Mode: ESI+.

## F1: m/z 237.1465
81.0706(26) C6H9+ | 85.0654(13) C5H9O+ | 93.0706(26) C7H9+ | 95.0497(12) C6H7O+ | 95.0861(20) C7H11+ | 97.0653(11) C6H9O+ | 105.0703(20) C8H9+ | 107.0862(24) C8H11+ | 109.0653(33) C7H9O+ | 109.1017(21) C8H13+ | 115.0760(13) C6H11O2+ | 119.0858(19) C9H11+ | 121.0653(14) C8H9O+ | 121.1017(26) C9H13+ | 131.0859(15) C10H11+ | 133.1013(21) C10H13+ | 135.0809(13) C9H11O+ | 135.1172(14) C10H15+ | 145.1013(25) C11H13+ loss of CH9NaO3 | 149.0961(11) C10H13O+ loss of C2H9NaO2 | 159.1171(24) C12H15+ loss of H7NaO3 | 161.1326(19) C12H17+ loss of H5NaO3 | 163.0753(13) | 163.1117(14) C11H15O+ loss of CH7NaO2 | 173.1328(20) | 177.0541(11) | 177.0916(11) | 177.1277(20) C12H17O+ loss of H5NaO2 | 191.1434(27) | 192.1384(18) | 201.1283(15) | 201.1649(16) | 219.1030(13) | 219.1381(36) | 219.1736(14) | 237.1478(100) precursor
Annotation: Likely formula C12H22O3 ([M+Na]+, ion C12H22NaO3+). This ion alone may not settle the call. Confidence 0.83. Elutes at 283 s.

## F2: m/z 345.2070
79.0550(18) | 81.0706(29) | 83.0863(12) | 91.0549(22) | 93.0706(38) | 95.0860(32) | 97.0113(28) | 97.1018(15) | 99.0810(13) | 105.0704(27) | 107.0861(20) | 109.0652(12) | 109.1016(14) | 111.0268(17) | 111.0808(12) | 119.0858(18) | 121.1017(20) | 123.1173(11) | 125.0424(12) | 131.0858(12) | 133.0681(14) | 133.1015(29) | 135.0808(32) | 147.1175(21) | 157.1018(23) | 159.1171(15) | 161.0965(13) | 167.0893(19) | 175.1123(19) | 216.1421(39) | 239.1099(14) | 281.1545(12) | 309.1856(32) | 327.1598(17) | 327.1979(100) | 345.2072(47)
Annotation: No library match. No formula scored well. Losses from the precursor: H2O to 327.1979. Small ions: 159.1171 C12H15+, 157.1018 C12H13+, 147.1175 C11H15+, 135.0808 C9H11O+, 133.1015 C10H13+, 131.0858 C10H11+, 123.1173 C9H15+, 121.1017 C9H13+, 119.0858 C9H11+, 111.0808 C7H11O+, 109.1016 C8H13+, 109.0652 C7H9O+, 107.0861 C8H11+, 105.0704 C8H9+, 99.0810 C6H11O+, 97.1018 C7H13+, 95.0860 C7H11+, 93.0706 C7H9+, 91.0549 C7H7+, 83.0863 C6H11+, 81.0706 C6H9+, 79.0550 C6H7+. Commonly read as 91.0549 (benzyl or tropylium), though other structures fit. Elutes at 277 s.

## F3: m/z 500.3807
79.0549(10) C6H7+ | 81.0705(8) C6H9+ | 83.0499(6) C5H7O+ | 85.0654(8) C5H9O+ | 89.0604(12) C4H9O2+ | 93.0705(8) C7H9+ | 95.0859(11) C7H11+ | 99.0445(47) C5H7O2+ | 99.0808(7) C6H11O+ | 101.0972(6) C6H13O+ | 107.0862(13) C8H11+ | 109.0650(9) C7H9O+ | 115.0759(35) C6H11O2+ | 117.0186(16) C4H5O4+ | 117.0914(100) C6H13O2+ | 119.0861(8) C9H11+ | 121.1014(10) C9H13+ | 123.0805(7) C8H11O+ | 131.0854(9) C10H11+ | 133.0863(7) C6H13O3+ | 133.1012(8) C10H13+ | 135.0808(8) C9H11O+ | 149.0965(14) C10H13O+ | 157.1228(6) C9H17O2+ | 159.1172(9) C12H15+ | 167.1076(7) C10H15O2+ | 173.0961(6) C12H13O+ | 175.1332(54) C9H19O3+ | 183.1019(7) C10H15O3+ | 184.1704(8) C11H22NO+ | 191.1068(7) C12H15O2+ | 230.2479(8) C14H32NO+ | 231.2522(10) | 233.1753(21) C12H25O4+ | 447.2281(6) | 483.3525(12)
Annotation: Tentatively PPG (8), CC(O)COC(C)COC(C)COC(C)COC(C)COC(C)COC(C)COC(C)CO or a related isomer (C24H50O9, [M+NH4]+). Confidence 0.54. Elutes at 276 s.
Ranked candidates for C24H50O9 [M+NH4]+: PPG (8), CC(O)COC(C)COC(C)COC(C)COC(C)COC(C)COC(C)COC(C)CO, p=0.21; CC(O)COC(C)COC(C)COC(C)COCC(C)OCC(C)OCC(C)OCC(C)O, p=0.04; OCCCOCCCOCCCOCCCOCCCOCCCOCCCOCCCO, p=0.03; none of these, p=0.72

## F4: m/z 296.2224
81.0706(6) C6H9+ | 84.0814(15) C5H10N+ | 86.0971(100) C5H12N+ | 91.0548(2) | 93.0703(2) | 95.0861(2) | 105.0705(2) | 107.0863(3) | 108.0892(4) | 112.0761(25) C6H10NO+ | 121.1015(2) | 123.1171(3) | 132.0894(3) | 133.1017(2) | 147.1169(6) C11H15+ | 150.0995(4) | 154.1228(5) C9H16NO+ | 166.0685(3) | 168.1385(2) | 194.0637(34) | 218.0999(2) | 232.1157(25) | 234.1306(3) | 250.2168(86) C16H28NO+ loss of CH2O2 | 260.1105(9) | 260.2007(6) | 278.1223(7) | 278.2117(96) C17H28NO2+ loss of H2O | 296.2206(42) precursor
Annotation: A weak lead: FA 12:2;O2 amide of piperidine, C17H29NO3, [M+H]+. Confidence 0.52. Elutes at 300 s.

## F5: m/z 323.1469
81.0707(3) C6H9+ | 85.0653(2) C5H9O+ | 91.0548(3) C7H7+ | 92.0582(2) | 93.0705(33) C7H9+ | 94.0738(18) | 95.0496(2) C6H7O+ | 95.0861(5) C7H11+ | 105.0704(5) C8H9+ | 106.0737(2) | 107.0859(5) C8H11+ | 109.0652(3) C7H9O+ | 109.0893(5) | 109.1015(4) C8H13+ | 110.0923(2) | 119.0858(4) C9H11+ | 121.1018(5) C9H13+ | 133.1014(16) C10H13+ | 134.1049(16) | 135.0807(2) C9H11O+ | 137.0958(3) C9H13O+ | 145.1010(3) C11H13+ | 149.0959(2) C10H13O+ | 151.1119(7) C10H15O+ | 152.1160(5) | 153.1103(2) | 159.1171(2) C12H15+ | 161.1326(2) C12H17+ | 167.1302(3) | 168.1339(5) | 173.1356(2) | 207.1379(4) C13H19O2+ | 251.1255(10) C12H20NaO4+ loss of C3H4O2 | 287.2004(4) | 305.2125(6) | 323.1467(100) precursor
Annotation: Best ion formula, uncertain: C15H24NaO6+. Confidence 0.62. Elutes at 310 s.

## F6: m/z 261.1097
81.0707(4) C6H9+ | 88.0765(5) | 93.0710(5) C7H9+ | 95.0863(4) C7H11+ | 99.0446(3) C5H7O2+ | 105.0703(5) C8H9+ | 107.0861(8) C8H11+ | 109.1017(6) C8H13+ | 110.1051(4) | 119.0860(4) C9H11+ | 121.0651(3) C8H9O+ | 121.1014(5) C9H13+ | 131.0861(4) C10H11+ | 133.1016(5) C10H13+ | 141.0916(3) C8H13O2+ | 143.0858(3) C11H11+ | 145.1016(7) C11H13+ | 151.1120(3) C10H15O+ | 157.1017(4) C12H13+ | 159.0807(4) C11H11O+ | 159.1170(7) C12H15+ | 161.0969(3) C11H13O+ | 163.1484(3) | 171.1175(3) | 173.0968(4) C12H13O+ loss of CH5NaO3 | 173.1328(4) | 187.1124(5) C13H15O+ loss of H3NaO3 | 201.0916(4) C13H13O2+ loss of H5NaO2 | 201.1272(5) | 215.1067(3) | 215.1438(4) | 219.1386(3) | 243.0994(18) C13H16NaO3+ loss of H2O | 243.1375(9) | 243.1752(3) | 261.1106(100) precursor
Annotation: Best ion formula, uncertain: C13H18NaO4+. Confidence 0.81. Elutes at 264 s.

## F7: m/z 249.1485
79.0550(18) C6H7+ | 81.0706(29) C6H9+ | 93.0705(35) C7H9+ | 95.0498(29) C6H7O+ | 95.0862(20) C7H11+ | 99.0446(35) C5H7O2+ | 105.0705(29) C8H9+ | 107.0862(32) C8H11+ | 109.0653(42) C7H9O+ | 119.0860(34) C9H11+ | 121.0652(21) C8H9O+ | 121.1017(27) C9H13+ | 131.0858(29) C10H11+ | 133.1015(37) C10H13+ | 135.0806(36) C9H11O+ | 143.0858(18) C11H11+ | 145.1015(45) C11H13+ | 147.0807(22) C10H11O+ | 147.1171(30) C11H15+ | 149.0965(33) C10H13O+ | 157.1017(19) C12H13+ loss of C3H8O3 | 161.0962(22) C11H13O+ loss of C4H8O2 | 161.1326(18) C12H17+ loss of C3H4O3 | 171.1171(40) C13H15+ loss of C2H6O3 | 173.0965(51) C12H13O+ loss of C3H8O2 | 185.1332(27) C14H17+ loss of CH2O2 + H2O | 189.0914(20) C12H13O2+ loss of C3H8O | 189.1277(72) C13H17O+ loss of C2H4O2 | 189.1637(19) | 191.1069(86) C12H15O2+ loss of C3H6O | 203.1435(28) C14H19O+ loss of CH2O2 | 213.1280(29) C15H17O+ loss of 2 H2O | 231.1033(26) | 231.1385(93) C15H19O2+ loss of H2O | 231.1729(17) | 249.1494(100) precursor
Annotation: Ion formula C15H21O3+; adduct and structure open. A better scan would help confirm this. Confidence 0.98. Elutes at 287 s.

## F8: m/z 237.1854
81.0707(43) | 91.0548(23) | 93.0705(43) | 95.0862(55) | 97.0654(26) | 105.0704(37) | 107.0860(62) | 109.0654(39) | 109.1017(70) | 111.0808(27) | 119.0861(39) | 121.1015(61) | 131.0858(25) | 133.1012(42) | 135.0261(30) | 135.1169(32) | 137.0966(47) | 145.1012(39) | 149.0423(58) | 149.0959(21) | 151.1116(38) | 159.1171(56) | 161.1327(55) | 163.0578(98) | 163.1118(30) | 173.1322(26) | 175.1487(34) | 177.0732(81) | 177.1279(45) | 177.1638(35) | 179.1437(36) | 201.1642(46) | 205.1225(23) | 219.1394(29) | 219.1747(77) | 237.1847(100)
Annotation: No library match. No formula scored well. Losses from the precursor: H2O to 219.1747, 2 H2O to 201.1642, C2H4O2 to 177.1638. Small ions: 161.1327 C12H17+, 137.0966 C9H13O+, 135.1169 C10H15+, 133.1012 C10H13+, 121.1015 C9H13+, 119.0861 C9H11+, 111.0808 C7H11O+, 109.1017 C8H13+, 109.0654 C7H9O+, 107.0860 C8H11+, 105.0704 C8H9+, 97.0654 C6H9O+, 95.0862 C7H11+, 93.0705 C7H9+, 91.0548 C7H7+, 81.0707 C6H9+. Commonly read as 91.0548 (benzyl or tropylium), though other structures fit. Elutes at 308 s.

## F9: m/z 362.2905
79.0549(13) C6H7+ | 81.0706(29) C6H9+ | 83.0862(15) C6H11+ | 86.0969(8) | 91.0548(10) C7H7+ | 93.0705(26) C7H9+ | 95.0862(20) C7H11+ | 97.1018(31) C7H13+ | 99.0811(15) C6H11O+ | 107.0861(26) C8H11+ | 109.1017(80) C8H13+ | 111.0809(8) C7H11O+ | 119.0860(14) C9H11+ | 121.1014(11) C9H13+ | 125.0965(46) C8H13O+ | 133.1012(13) C10H13+ | 135.0806(12) C9H11O+ | 135.1170(19) C10H15+ | 137.0964(11) C9H13O+ | 149.1328(20) C11H17+ | 151.1118(13) C10H15O+ | 153.0909(13) C9H13O2+ | 155.1068(92) C9H15O2+ | 159.1171(10) C12H15+ | 161.1327(10) C12H17+ | 163.1121(8) C11H15O+ | 173.1176(100) C9H17O3+ | 177.1278(8) C12H17O+ | 187.1331(63) C10H19O3+ | 195.1383(22) C12H19O2+ | 203.1279(35) C10H19O4+ | 227.1644(9) | 259.2056(12) | 277.2164(65) C18H29O2+ loss of CH11NO3 | 291.2317(10) | 309.2421(14)
Annotation: Likely formula C19H36O5 ([M+NH4]+, ion C19H40NO5+). Likely class: Fatty Acyls. A better scan would help confirm this. Confidence 0.86. Elutes at 296 s.

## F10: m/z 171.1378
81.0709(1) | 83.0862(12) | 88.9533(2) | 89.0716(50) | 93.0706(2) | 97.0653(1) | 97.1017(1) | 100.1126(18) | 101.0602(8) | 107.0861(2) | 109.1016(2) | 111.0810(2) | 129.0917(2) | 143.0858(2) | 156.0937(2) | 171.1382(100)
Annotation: Likely formula C10H18O2 ([M+H]+, ion C10H19O2+). Elutes at 292 s.

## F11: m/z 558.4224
97.0654(2) | 99.0810(4) C6H11O+ | 101.0967(4) C6H13O+ | 115.0759(11) C6H11O2+ | 117.0915(100) C6H13O2+ | 175.1331(40) C9H19O3+ | 233.1750(12) C12H25O4+ | 251.1863(2) | 291.2169(3) | 541.3967(3)
Annotation: Tentatively PPG (9), CC(O)COC(C)COC(C)COC(C)COC(C)COC(C)COC(C)COC(C)COC(C)CO (C27H56O10, [M+NH4]+). Confidence 0.56. Elutes at 282 s.
Ranked candidates for C27H56O10 [M+NH4]+: PPG (9), CC(O)COC(C)COC(C)COC(C)COC(C)COC(C)COC(C)COC(C)COC(C)CO, p=0.56; none of these, p=0.44

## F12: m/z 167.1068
79.0549(37) C6H7+ loss of C4H8O2 | 81.0706(33) C6H9+ loss of C4H6O2 | 83.0499(8) C5H7O+ loss of C5H8O | 84.9604(100) | 85.0654(8) C5H9O+ loss of C5H6O | 91.0548(26) C7H7+ loss of C3H8O2 | 93.0705(70) C7H9+ loss of C3H6O2 | 95.0498(13) C6H7O+ loss of C4H8O | 95.0861(7) C7H11+ loss of C3H4O2 | 97.0290(78) C5H5O2+ loss of C5H10 | 97.0653(13) C6H9O+ loss of C4H6O | 102.9708(13) | 105.0704(12) C8H9+ loss of C2H6O2 | 107.0497(7) C7H7O+ loss of C3H8O | 107.0860(25) C8H11+ loss of C2H4O2 | 109.0653(17) C7H9O+ loss of C3H6O | 110.0605(32) | 111.0445(49) C6H7O2+ loss of C4H8 | 111.0638(44) | 113.0601(12) C6H9O2+ loss of C4H6 | 116.0624(4) | 121.0651(48) C8H9O+ loss of C2H6O | 121.1015(55) C9H13+ loss of CH2O2 | 123.0681(6) | 123.0809(7) C8H11O+ loss of C2H4O | 123.1172(3) | 124.0715(13) | 125.0598(5) C7H9O2+ loss of C3H6 | 125.0965(5) C8H13O+ loss of C2H2O | 125.9865(5) | 129.0700(5) | 131.0858(65) C10H11+ loss of 2 H2O | 139.1119(8) C9H15O+ loss of CO | 143.9970(3) | 149.0963(49) C10H13O+ loss of H2O | 167.1070(44) precursor
Annotation: Likely formula C10H14O2 ([M+H]+, ion C10H15O2+). Confidence 0.84. Elutes at 274 s.

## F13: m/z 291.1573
79.0548(4) C6H7+ | 81.0704(8) C6H9+ | 83.0861(6) C6H11+ | 91.0549(6) C7H7+ | 93.0704(7) C7H9+ | 95.0498(4) C6H7O+ | 95.0860(7) C7H11+ | 97.1018(3) C7H13+ | 99.0447(3) C5H7O2+ | 105.0705(6) C8H9+ | 107.0861(7) C8H11+ | 109.1016(5) C8H13+ | 119.0858(8) C9H11+ | 121.0653(4) C8H9O+ | 121.1015(5) C9H13+ | 131.0861(6) C10H11+ | 133.1013(5) C10H13+ | 135.0812(5) C9H11O+ | 135.1170(3) C10H15+ | 143.0860(4) C11H11+ | 145.1012(7) C11H13+ | 147.0809(5) C10H11O+ | 147.1172(4) C11H15+ | 149.0966(3) C10H13O+ | 157.1006(5) | 159.1174(3) C12H15+ | 161.0963(3) C11H13O+ | 163.1120(3) C11H15O+ | 171.1167(6) C13H15+ | 175.1119(3) C12H15O+ | 199.1124(3) C14H15O+ loss of CH9NaO3 | 231.1384(3) C15H19O2+ loss of H5NaO2 | 245.1549(4) | 273.1496(5) | 273.1863(14) | 291.1576(100) precursor
Annotation: Likely formula C15H24O4 ([M+Na]+, ion C15H24NaO4+). Confidence 0.72. Elutes at 290 s.

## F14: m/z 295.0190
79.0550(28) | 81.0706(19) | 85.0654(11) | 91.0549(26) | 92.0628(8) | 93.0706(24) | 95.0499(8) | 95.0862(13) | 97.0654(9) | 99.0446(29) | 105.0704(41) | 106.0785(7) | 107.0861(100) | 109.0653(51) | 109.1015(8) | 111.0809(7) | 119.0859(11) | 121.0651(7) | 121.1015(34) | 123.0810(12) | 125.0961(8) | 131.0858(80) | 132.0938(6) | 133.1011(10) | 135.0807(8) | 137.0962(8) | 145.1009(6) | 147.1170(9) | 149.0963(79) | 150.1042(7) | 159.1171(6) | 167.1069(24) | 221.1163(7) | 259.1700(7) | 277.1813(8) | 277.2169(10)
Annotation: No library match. No formula scored well. Small ions: 93.0706 C7H9+, 91.0549 C7H7+, 85.0654 C5H9O+, 81.0706 C6H9+, 79.0550 C6H7+. Commonly read as 91.0549 (benzyl or tropylium), though other structures fit. Elutes at 285 s.

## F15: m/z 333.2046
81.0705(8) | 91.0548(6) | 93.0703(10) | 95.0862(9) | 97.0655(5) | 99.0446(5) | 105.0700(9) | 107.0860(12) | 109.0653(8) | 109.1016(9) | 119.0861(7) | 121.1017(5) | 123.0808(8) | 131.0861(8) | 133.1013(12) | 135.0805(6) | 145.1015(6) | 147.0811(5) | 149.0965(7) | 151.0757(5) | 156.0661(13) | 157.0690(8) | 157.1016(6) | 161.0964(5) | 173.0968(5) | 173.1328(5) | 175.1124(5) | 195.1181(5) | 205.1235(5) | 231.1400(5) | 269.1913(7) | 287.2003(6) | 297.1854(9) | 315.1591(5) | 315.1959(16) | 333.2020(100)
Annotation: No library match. No formula scored well. Losses from the precursor: H2O to 315.1959, 2 H2O to 297.1854, CH2O2 to 287.2003. Small ions: 173.1328 C13H17+, 157.1016 C12H13+, 156.0661 C7H10NO3+, 149.0965 C10H13O+, 145.1015 C11H13+, 133.1013 C10H13+, 131.0861 C10H11+, 123.0808 C8H11O+, 121.1017 C9H13+, 119.0861 C9H11+, 109.1016 C8H13+, 109.0653 C7H9O+, 107.0860 C8H11+, 105.0700 C8H9+, 99.0446 C5H7O2+, 97.0655 C6H9O+, 95.0862 C7H11+, 93.0703 C7H9+, 91.0548 C7H7+, 81.0705 C6H9+. Commonly read as 91.0548 (benzyl or tropylium), though other structures fit. Elutes at 301 s.

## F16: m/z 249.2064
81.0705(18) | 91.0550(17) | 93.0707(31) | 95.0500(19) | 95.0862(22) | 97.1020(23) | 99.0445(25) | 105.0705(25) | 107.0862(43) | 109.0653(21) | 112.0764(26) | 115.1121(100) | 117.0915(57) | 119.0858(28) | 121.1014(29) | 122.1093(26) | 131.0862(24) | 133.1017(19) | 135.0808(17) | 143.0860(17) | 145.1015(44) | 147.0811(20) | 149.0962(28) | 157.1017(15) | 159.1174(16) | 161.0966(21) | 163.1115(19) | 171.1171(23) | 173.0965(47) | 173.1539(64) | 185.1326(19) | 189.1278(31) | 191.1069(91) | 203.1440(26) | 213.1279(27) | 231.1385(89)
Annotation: Likely formula C13H28O4 ([M+H]+, ion C13H29O4+). Elutes at 283 s.

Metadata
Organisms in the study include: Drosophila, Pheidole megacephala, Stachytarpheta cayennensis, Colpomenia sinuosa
MS platform: Q Exactive
Extract: methanol (100%)
Latitude and longitude as deposited: 21.64 N, 158.07 W
Material: seawater dissolved organic matter
Method: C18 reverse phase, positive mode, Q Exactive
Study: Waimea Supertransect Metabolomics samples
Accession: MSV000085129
